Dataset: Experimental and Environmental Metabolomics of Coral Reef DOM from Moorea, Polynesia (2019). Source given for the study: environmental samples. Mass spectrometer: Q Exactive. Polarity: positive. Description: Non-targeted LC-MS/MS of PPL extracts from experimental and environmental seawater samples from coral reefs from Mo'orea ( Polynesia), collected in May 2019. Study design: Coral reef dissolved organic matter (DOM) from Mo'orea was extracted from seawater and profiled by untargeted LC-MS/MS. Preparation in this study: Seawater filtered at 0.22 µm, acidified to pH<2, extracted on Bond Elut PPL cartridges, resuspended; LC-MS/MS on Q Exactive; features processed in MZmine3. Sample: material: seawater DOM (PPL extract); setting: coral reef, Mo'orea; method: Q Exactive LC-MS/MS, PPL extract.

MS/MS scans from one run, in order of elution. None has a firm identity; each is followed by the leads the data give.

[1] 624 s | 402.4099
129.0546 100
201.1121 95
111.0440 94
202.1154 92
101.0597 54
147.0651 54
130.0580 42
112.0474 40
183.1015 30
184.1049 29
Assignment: By mass alone: 147.0651 C6H11O4+, 111.0440 C6H7O2+, 101.0597 C5H9O2+.

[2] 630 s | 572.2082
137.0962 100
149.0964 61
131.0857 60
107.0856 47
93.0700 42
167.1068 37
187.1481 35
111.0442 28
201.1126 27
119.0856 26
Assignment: By mass alone: 167.1068 C10H15O2+, 149.0964 C10H13O+, 137.0962 C9H13O+, 131.0857 C10H11+, 119.0856 C9H11+, 111.0442 C6H7O2+, 107.0856 C8H11+, 93.0700 C7H9+.

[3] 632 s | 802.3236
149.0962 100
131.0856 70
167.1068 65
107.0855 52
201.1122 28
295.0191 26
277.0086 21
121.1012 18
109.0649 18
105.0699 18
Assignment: By mass alone: 167.1068 C10H15O2+, 149.0962 C10H13O+, 131.0856 C10H11+, 121.1012 C9H13+, 109.0649 C7H9O+, 107.0855 C8H11+, 105.0699 C8H9+.

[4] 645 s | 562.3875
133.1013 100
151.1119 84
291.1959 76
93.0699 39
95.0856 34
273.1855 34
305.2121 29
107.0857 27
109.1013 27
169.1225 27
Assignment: Formula candidates: C29H57NO7P+ (score 0.74, explains 100%). If right, neutral C29H56NO7P, [M+H]+. Under C29H57NO7P+: fragment formulas: 305.2121 C19H29O3+, 291.1959 C18H27O3+, 273.1855 C18H25O2+, 169.1225 C10H17O2+, 151.1119 C10H15O+, 133.1013 C10H13+, 109.1013 C8H13+, 107.0857 C8H11+, 95.0856 C7H11+, 93.0699 C7H9+.

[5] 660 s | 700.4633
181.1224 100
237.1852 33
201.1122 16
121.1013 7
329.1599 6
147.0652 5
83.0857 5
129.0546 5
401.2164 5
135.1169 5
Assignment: Ion C37H66NO11+, likely [M+NH4]+ of C37H62O11; structure open.
Peak formulas, by exact mass: m/z 401.2164 C20H33O8+; m/z 329.1599 C16H25O7+; m/z 237.1852 C15H25O2+; m/z 201.1122 C10H17O4+; m/z 181.1224 C11H17O2+; m/z 147.0652 C6H11O4+; m/z 135.1169 C10H15+; m/z 121.1013 C9H13+; m/z 83.0857 C6H11+

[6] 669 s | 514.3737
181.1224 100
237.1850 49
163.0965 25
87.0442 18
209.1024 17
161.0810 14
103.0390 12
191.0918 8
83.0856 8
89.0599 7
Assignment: Ion formula probably C28H52NO7+.
Peak formulas, by exact mass: m/z 237.1850 C15H25O2+; m/z 209.1024 C8H17O6+; m/z 191.0918 C8H15O5+; m/z 181.1224 C11H17O2+; m/z 163.0965 C7H15O4+; m/z 161.0810 C7H13O4+; m/z 103.0390 C4H7O3+; m/z 87.0442 C4H7O2+; m/z 83.0856 C6H11+

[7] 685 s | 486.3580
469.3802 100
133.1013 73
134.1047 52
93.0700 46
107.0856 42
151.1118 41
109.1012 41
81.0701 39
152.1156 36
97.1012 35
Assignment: Ion formula probably C30H48NO4+.
Peak formulas, by exact mass: m/z 151.1118 C10H15O+; m/z 133.1013 C10H13+; m/z 109.1012 C8H13+; m/z 107.0856 C8H11+; m/z 97.1012 C7H13+; m/z 93.0700 C7H9+; m/z 81.0701 C6H9+

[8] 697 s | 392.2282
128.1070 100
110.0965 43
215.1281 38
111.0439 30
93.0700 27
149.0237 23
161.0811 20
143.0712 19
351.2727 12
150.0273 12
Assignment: Ion formula probably C18H34NO8+.
Peak formulas, by exact mass: m/z 215.1281 C11H19O4+; m/z 161.0811 C7H13O4+; m/z 149.0237 C8H5O3+; m/z 143.0712 C7H11O3+; m/z 128.1070 C7H14NO+; m/z 111.0439 C6H7O2+; m/z 110.0965 C7H12N+; m/z 93.0700 C7H9+

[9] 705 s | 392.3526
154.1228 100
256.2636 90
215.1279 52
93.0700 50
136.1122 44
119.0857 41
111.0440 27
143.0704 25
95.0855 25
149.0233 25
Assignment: Ion formula C25H46NO2+; adduct and structure open. This scan alone may not settle the call.
Peak formulas, by exact mass: m/z 256.2636 C16H34NO+; m/z 154.1228 C9H16NO+; m/z 136.1122 C9H14N+; m/z 119.0857 C9H11+; m/z 111.0440 C6H7O2+; m/z 95.0855 C7H11+; m/z 93.0700 C7H9+

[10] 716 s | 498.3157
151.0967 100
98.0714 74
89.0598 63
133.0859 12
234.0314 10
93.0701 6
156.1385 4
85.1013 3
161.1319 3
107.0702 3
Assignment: By mass alone: 151.0967 C6H15O4+, 133.0859 C6H13O3+, 98.0714 C4H8N3+, 93.0701 C7H9+, 89.0598 C4H9O2+.

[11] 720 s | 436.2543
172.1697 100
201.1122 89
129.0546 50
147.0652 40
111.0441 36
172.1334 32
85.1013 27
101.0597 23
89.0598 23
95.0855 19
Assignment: Ion formula probably C20H38NO9+.
Peak formulas, by exact mass: m/z 201.1122 C10H17O4+; m/z 172.1697 C10H22NO+; m/z 172.1334 C9H18NO2+; m/z 147.0652 C6H11O4+; m/z 111.0441 C6H7O2+; m/z 101.0597 C5H9O2+; m/z 95.0855 C7H11+; m/z 89.0598 C4H9O2+; m/z 85.1013 C6H13+

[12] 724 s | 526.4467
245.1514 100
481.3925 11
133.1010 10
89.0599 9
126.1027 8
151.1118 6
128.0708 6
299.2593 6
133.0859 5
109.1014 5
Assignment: Ion formula C31H60NO5+; adduct and structure open. This scan alone may not settle the call.

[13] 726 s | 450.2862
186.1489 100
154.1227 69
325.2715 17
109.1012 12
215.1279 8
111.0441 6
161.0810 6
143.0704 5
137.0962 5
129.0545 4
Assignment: Formula candidates: C25H40NO6+ (score 0.30, explains 90%). By mass alone: 161.0810 C7H13O4+, 154.1227 C9H16NO+, 143.0704 C7H11O3+, 111.0441 C6H7O2+, 109.1012 C8H13+.

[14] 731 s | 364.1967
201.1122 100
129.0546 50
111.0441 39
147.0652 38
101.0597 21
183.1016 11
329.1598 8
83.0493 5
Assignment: Tentatively 6-[4-(5-carboxypentanoyloxy)butoxy]-6-oxohexanoic acid, O=C(O)CCCCC(=O)OCCCCOC(=O)CCCCC(=O)O or a related isomer (C16H26O8, [M+NH4]+). Likely class: Carboxylic acids and derivatives.
Ranked candidates for C16H26O8 [M+NH4]+: 6-[4-(5-carboxypentanoyloxy)butoxy]-6-oxohexanoic acid, O=C(O)CCCCC(=O)OCCCCOC(=O)CCCCC(=O)O (0.37); 6-[3-(5-carboxypentanoyloxy)butoxy]-6-oxohexanoic acid, CC(CCOC(=O)CCCCC(=O)O)OC(=O)CCCCC(=O)O (0.15); something else (0.48)
Peak formulas, by exact mass: m/z 329.1598 C16H25O7+ (loss of H2O + NH3); m/z 201.1122 C10H17O4+; m/z 183.1016 C10H15O3+; m/z 147.0652 C6H11O4+; m/z 111.0441 C6H7O2+; m/z 101.0597 C5H9O2+; m/z 83.0493 C5H7O+

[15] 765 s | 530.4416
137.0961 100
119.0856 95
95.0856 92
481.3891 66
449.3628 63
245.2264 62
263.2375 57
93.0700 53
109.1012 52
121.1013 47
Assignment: Ion formula probably C30H60NO6+.
Peak formulas, by exact mass: m/z 481.3891 C29H53O5+ (loss of CH7NO); m/z 449.3628 C28H49O4+ (loss of C2H11NO2); m/z 263.2375 C18H31O+; m/z 245.2264 C18H29+; m/z 137.0961 C9H13O+; m/z 121.1013 C9H13+; m/z 119.0856 C9H11+; m/z 109.1012 C8H13+; m/z 95.0856 C7H11+; m/z 93.0700 C7H9+

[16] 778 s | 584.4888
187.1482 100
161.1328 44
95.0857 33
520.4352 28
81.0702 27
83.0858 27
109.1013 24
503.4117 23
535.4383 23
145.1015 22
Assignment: Ion formula probably C34H66NO6+.
Peak formulas, by exact mass: m/z 520.4352 C32H58NO4+ (loss of C2H8O2); m/z 187.1482 C14H19+; m/z 161.1328 C12H17+; m/z 145.1015 C11H13+; m/z 109.1013 C8H13+; m/z 95.0857 C7H11+; m/z 83.0858 C6H11+; m/z 81.0702 C6H9+

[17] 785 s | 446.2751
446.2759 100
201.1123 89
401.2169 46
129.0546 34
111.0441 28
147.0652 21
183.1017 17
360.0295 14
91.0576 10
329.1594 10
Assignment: Ion formula probably C22H40NO8+.
Peak formulas, by exact mass: m/z 446.2759 precursor; m/z 401.2169 C20H33O8+ (loss of C2H7N); m/z 329.1594 C16H25O7+; m/z 201.1123 C10H17O4+; m/z 183.1017 C10H15O3+; m/z 147.0652 C6H11O4+; m/z 111.0441 C6H7O2+

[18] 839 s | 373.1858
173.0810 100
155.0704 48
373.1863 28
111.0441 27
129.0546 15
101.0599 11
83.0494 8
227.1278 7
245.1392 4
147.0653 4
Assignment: Ion C18H29O8+, likely [M+H]+ of C18H28O8; structure open.
Ranked candidates for C18H28O8 [M+H]+: O=C1CCCCC(=O)OCCOC(=O)CCCCC(=O)OCCCCO1 (in silico) (0.12); O=C1CCCCC(=O)OCCCCOC(=O)CCC(=O)OCCCCO1 (in silico) (0.03); something else (0.85)
Peak formulas, by exact mass: m/z 373.1863 precursor; m/z 245.1392 C12H21O5+; m/z 227.1278 C12H19O4+; m/z 173.0810 C8H13O4+; m/z 155.0704 C8H11O3+; m/z 147.0653 C6H11O4+; m/z 111.0441 C6H7O2+; m/z 101.0599 C5H9O2+; m/z 83.0494 C5H7O+
